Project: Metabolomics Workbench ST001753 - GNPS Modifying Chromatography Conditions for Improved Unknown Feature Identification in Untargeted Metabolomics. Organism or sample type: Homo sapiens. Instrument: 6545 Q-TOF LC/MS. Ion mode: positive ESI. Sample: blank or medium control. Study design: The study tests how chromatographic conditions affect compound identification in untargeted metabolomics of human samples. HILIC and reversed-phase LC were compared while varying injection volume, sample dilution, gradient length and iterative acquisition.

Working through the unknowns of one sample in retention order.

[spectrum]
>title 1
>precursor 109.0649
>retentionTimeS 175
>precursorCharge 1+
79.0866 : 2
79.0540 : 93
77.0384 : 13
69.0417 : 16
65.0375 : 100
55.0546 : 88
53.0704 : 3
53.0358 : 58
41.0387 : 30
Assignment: Best ion formula, uncertain: C7H9O+.
Peak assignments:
- 41.0387 = C3H5+ (C4H4O lost)
- 55.0546 = C4H7+ (C3H2O lost)
- 77.0384 = C6H5+ (CH4O lost)
- 79.0540 = C6H7+ (CH2O lost)

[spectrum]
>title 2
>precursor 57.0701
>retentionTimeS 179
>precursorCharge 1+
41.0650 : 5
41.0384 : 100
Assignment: Ion formula C4H9+; adduct and structure open. May be an in-source fragment.
Peak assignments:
- 41.0384 = C3H5+ (CH4 lost)

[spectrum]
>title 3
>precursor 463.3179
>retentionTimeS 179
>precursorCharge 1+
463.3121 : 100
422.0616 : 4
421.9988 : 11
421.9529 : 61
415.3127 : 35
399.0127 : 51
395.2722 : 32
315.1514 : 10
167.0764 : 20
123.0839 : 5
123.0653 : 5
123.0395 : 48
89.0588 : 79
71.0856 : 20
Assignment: By mass alone: 89.0588 C4H9O2+, 71.0856 C5H11+.

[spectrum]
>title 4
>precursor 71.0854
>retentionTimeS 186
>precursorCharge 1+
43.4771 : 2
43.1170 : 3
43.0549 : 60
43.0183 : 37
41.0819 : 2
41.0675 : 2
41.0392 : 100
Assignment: Ion formula C5H11+; adduct and structure open. A better scan would help confirm this.
Peak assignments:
- 41.0392 = C3H5+ (C2H6 lost)
- 43.0549 = C3H7+ (C2H4 lost)

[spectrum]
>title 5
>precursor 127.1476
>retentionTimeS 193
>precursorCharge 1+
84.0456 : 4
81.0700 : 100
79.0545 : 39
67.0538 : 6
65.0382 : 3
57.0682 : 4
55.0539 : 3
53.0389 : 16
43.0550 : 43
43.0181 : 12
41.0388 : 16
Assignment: Ion formula C9H19+; adduct and structure open. Much of the strong signal is not assigned to this ion.

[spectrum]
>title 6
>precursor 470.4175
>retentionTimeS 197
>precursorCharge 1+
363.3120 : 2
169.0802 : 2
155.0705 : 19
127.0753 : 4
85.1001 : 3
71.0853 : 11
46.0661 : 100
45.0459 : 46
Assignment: By mass alone: 71.0853 C5H11+, 46.0661 C2H8N+.

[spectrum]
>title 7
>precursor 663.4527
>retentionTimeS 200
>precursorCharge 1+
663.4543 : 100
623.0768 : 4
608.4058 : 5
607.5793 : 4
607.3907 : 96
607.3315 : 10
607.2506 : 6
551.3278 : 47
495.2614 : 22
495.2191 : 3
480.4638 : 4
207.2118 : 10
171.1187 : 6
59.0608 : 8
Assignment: [M+H]+ of C42H63O4P, probably Tris(2,4-di-tert-butylphenyl)phosphate, CC(C)(C)c1ccc(OP(=O)(Oc2ccc(C(C)(C)C)cc2C(C)(C)C)Oc2ccc(C(C)(C)C)cc2C(C)(C)C)c(C(C)(C)C)c1. Likely class: Organic phosphoric acids and derivatives. A better scan would help confirm this.
Peak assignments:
- 207.2118 = C15H27+
- 551.3278 = C34H48O4P+
- 607.3907 = C38H56O4P+ (C4H8 lost)
- 663.4543 = C42H64O4P+ (precursor)
Structure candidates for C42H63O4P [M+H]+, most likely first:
- Tris(2,4-di-tert-butylphenyl)phosphate, CC(C)(C)c1ccc(OP(=O)(Oc2ccc(C(C)(C)C)cc2C(C)(C)C)Oc2ccc(C(C)(C)C)cc2C(C)(C)C)c(C(C)(C)C)c1: 0.73
- none of these: 0.27

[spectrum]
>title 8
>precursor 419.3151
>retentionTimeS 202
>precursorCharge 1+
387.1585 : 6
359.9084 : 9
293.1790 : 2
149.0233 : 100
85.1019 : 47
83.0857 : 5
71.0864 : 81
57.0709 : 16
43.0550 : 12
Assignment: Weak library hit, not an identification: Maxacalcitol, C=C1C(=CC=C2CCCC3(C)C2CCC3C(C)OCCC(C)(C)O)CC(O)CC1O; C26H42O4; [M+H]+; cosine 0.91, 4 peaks. Formula candidates: C26H43O4+ (score 0.87, explains 72%). Top candidate: [M+H]+ of C26H42O4. Assuming C26H43O4+: peaks explained: 149.0233 C8H5O3+, 85.1019 C6H13+, 83.0857 C6H11+, 71.0864 C5H11+, 57.0709 C4H9+, 43.0550 C3H7+.

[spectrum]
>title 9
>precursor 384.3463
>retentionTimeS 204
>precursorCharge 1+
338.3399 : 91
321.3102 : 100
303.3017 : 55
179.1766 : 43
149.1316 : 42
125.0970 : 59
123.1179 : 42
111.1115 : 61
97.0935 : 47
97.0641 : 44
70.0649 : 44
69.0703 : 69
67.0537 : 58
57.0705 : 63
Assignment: Best ion formula, uncertain: C23H46NO3+.
Peak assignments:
- 57.0705 = C4H9+
- 67.0537 = C5H7+
- 69.0703 = C5H9+
- 70.0649 = C4H8N+
- 97.0641 = C6H9O+
- 123.1179 = C9H15+
- 125.0970 = C8H13O+
- 149.1316 = C11H17+
- 338.3399 = C22H44NO+ (CH2O2 lost)

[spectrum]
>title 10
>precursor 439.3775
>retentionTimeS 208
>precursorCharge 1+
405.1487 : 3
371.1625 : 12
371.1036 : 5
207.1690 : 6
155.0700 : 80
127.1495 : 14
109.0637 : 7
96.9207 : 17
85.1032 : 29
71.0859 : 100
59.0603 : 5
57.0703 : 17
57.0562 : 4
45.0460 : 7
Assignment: Formula candidates: C27H51O4+ (score 0.39, explains 38%). By mass alone: 71.0859 C5H11+, 59.0603 C2H7N2+, 57.0703 C4H9+.

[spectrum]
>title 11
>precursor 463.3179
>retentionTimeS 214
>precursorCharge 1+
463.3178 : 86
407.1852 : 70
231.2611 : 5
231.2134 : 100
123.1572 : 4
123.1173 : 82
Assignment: Ion formula C26H48KO4+; adduct and structure open. This ion alone may not settle the call.

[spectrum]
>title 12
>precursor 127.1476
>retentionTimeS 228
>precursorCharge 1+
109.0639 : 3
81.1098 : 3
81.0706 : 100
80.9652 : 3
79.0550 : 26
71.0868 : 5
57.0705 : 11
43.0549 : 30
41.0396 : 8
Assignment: Ion formula C9H19+; adduct and structure open. Much of the strong signal is not assigned to this ion.

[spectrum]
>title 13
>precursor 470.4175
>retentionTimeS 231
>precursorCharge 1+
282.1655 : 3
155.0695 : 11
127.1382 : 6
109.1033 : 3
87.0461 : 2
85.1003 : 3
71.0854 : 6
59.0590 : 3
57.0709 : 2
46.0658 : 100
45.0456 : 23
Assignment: Formula candidates: C28H56NO4+ (score 0.45, explains 58%). By mass alone: 71.0854 C5H11+, 46.0658 C2H8N+.

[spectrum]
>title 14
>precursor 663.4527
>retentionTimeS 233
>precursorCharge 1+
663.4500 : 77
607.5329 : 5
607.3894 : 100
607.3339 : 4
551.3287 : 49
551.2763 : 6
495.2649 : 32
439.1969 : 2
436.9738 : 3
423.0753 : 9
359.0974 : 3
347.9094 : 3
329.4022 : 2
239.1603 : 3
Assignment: [M+H]+ of C42H63O4P, probably Tris(2,4-di-tert-butylphenyl)phosphate, CC(C)(C)c1ccc(OP(=O)(Oc2ccc(C(C)(C)C)cc2C(C)(C)C)Oc2ccc(C(C)(C)C)cc2C(C)(C)C)c(C(C)(C)C)c1. Likely class: Organic phosphoric acids and derivatives.
Peak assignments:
- 495.2649 = C30H40O4P+
- 551.3287 = C34H48O4P+
- 607.3894 = C38H56O4P+ (C4H8 lost)
- 663.4500 = C42H64O4P+ (precursor)
Structure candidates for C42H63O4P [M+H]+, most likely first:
- Tris(2,4-di-tert-butylphenyl)phosphate, CC(C)(C)c1ccc(OP(=O)(Oc2ccc(C(C)(C)C)cc2C(C)(C)C)Oc2ccc(C(C)(C)C)cc2C(C)(C)C)c(C(C)(C)C)c1: 0.75
- none of these: 0.25

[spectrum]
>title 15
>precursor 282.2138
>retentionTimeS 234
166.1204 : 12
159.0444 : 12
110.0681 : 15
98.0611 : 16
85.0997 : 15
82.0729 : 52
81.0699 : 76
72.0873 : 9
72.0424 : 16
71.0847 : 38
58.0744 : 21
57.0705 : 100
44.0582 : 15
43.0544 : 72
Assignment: By mass alone: 81.0699 C6H9+, 71.0847 C5H11+, 57.0705 C4H9+, 43.0544 C3H7+.

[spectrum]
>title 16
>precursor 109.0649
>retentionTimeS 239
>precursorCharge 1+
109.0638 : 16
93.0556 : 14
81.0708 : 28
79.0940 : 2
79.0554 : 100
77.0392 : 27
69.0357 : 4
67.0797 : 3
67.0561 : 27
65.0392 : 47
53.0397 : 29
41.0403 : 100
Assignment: Ion C7H9O+, likely [M+H]+ of C7H8O; structure open.
Peak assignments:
- 53.0397 = C4H5+ (C3H4O lost)
- 65.0392 = C5H5+ (C2H4O lost)
- 77.0392 = C6H5+ (CH4O lost)
- 79.0554 = C6H7+ (CH2O lost)
- 81.0708 = C6H9+ (CO lost)
- 109.0638 = C7H9O+ (precursor)

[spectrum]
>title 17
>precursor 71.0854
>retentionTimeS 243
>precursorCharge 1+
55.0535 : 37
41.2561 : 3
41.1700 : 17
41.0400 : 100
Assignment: Best ion formula, uncertain: C5H11+. May be an in-source fragment.

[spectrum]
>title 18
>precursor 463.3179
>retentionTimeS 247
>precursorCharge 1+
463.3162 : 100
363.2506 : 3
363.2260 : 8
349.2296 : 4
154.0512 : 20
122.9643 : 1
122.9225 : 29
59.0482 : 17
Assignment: Ion formula C26H48KO4+; adduct and structure open. This ion alone may not settle the call.

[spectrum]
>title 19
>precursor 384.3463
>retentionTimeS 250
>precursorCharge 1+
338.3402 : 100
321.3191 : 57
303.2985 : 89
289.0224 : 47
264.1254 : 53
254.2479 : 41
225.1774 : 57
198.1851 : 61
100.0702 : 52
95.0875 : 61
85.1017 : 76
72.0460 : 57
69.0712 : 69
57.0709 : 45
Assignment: Ion formula C23H46NO3+; adduct and structure open. Much of the strong signal is not assigned to this ion.

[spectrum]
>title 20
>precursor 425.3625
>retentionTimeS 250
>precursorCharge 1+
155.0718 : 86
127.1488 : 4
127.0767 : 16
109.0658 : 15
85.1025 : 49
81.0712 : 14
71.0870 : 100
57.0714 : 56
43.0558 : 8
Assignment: Best ion formula, uncertain: C26H49O4+. The call may need more than this one scan.

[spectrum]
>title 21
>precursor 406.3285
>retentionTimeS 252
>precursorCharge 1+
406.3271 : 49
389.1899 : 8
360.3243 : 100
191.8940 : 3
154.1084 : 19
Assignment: Best ion formula, uncertain: C23H45NNaO3+. This ion alone may not settle the call.
Peak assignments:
- 360.3243 = C22H43NNaO+ (CH2O2 lost)
- 406.3271 = C23H45NNaO3+ (precursor)

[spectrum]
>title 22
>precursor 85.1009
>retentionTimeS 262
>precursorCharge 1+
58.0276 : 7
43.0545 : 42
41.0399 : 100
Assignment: Ion formula C6H13+; adduct and structure open. A better scan would help confirm this.

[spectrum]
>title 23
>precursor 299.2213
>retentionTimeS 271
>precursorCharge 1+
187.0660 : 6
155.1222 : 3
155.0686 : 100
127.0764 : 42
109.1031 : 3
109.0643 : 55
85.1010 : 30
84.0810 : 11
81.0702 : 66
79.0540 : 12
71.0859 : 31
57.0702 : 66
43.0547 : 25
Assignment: By mass alone: 127.0764 C7H11O2+, 85.1010 C6H13+, 84.0810 C5H10N+, 81.0702 C6H9+, 79.0540 C6H7+, 71.0859 C5H11+, 57.0702 C4H9+, 43.0547 C3H7+.

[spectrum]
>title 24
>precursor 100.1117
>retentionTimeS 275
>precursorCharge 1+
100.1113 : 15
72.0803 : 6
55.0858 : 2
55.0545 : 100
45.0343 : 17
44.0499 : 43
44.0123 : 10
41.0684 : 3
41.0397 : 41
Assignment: Ion C6H14N+, likely [M+H]+ of C6H13N; structure open.
Peak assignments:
- 41.0397 = C3H5+ (C3H9N lost)
- 44.0499 = C2H6N+ (C4H8 lost)
- 55.0545 = C4H7+ (C2H7N lost)
- 72.0803 = C4H10N+ (C2H4 lost)
- 100.1113 = C6H14N+ (precursor)

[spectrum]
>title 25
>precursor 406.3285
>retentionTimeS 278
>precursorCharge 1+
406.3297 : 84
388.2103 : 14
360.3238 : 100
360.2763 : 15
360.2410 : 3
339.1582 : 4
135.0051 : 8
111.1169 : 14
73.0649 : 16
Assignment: Formula candidates: C25H44NO3+ (score 0.56, explains 51%). Top candidate: [M+H]+ of C25H43NO3. Assuming C25H44NO3+: main product ions: 360.3238 C24H42NO+, 111.1169 C8H15+, 73.0649 C4H9O+. Losses from the precursor: CH2O2 to 360.3238.

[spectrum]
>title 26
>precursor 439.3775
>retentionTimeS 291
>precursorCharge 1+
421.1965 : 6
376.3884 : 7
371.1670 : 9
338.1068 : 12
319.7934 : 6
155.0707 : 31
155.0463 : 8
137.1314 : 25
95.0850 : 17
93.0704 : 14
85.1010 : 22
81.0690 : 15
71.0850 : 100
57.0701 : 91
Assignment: Tentatively CC(C)CCCCCCCCOC(=O)C1CCCCC1C(=O)OCCCCCC(C)C or a related isomer (C27H50O4, [M+H]+). Likely class: Fatty Acyls.
Peak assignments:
- 57.0701 = C4H9+
- 71.0850 = C5H11+
- 81.0690 = C6H9+
- 85.1010 = C6H13+
- 93.0704 = C7H9+
- 95.0850 = C7H11+
- 137.1314 = C10H17+
- 155.0707 = C8H11O3+
Structure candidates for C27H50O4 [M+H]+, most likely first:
- CC(C)CCCCCCCOC(=O)C1CCCCC1C(=O)OCCCCCCC(C)C (in silico): 0.10
- CC(C)CCCCCCCCOC(=O)C1CCCCC1C(=O)OCCCCCC(C)C: 0.08
- CC(C)CCCCCCCCCOC(=O)C1CCCCC1C(=O)OCCCCC(C)C: 0.07
- CC(C)CCCCCCCCCCOC(=O)C1CCCCC1C(=O)OCCCC(C)C: 0.05
- CCCCCCCOC(=O)C1CCCCC1C(=O)OCCCCCCCCCC(C)C: 0.03
- none of these: 0.67

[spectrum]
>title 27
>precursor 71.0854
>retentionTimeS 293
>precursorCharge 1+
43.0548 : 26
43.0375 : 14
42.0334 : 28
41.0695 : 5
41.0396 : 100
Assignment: Ion formula C5H11+; adduct and structure open. May be an in-source fragment.
Peak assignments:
- 41.0396 = C3H5+ (C2H6 lost)
- 43.0548 = C3H7+ (C2H4 lost)

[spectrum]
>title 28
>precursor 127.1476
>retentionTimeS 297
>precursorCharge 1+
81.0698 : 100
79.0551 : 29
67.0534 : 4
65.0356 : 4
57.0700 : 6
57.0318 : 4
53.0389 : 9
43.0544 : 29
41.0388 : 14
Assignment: Ion formula C9H19+; adduct and structure open. Much of the strong signal is not assigned to this ion.

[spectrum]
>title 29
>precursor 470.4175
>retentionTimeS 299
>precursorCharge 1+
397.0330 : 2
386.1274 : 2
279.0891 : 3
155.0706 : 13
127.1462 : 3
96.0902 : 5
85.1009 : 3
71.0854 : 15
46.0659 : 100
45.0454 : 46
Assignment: By mass alone: 71.0854 C5H11+, 46.0659 C2H8N+.
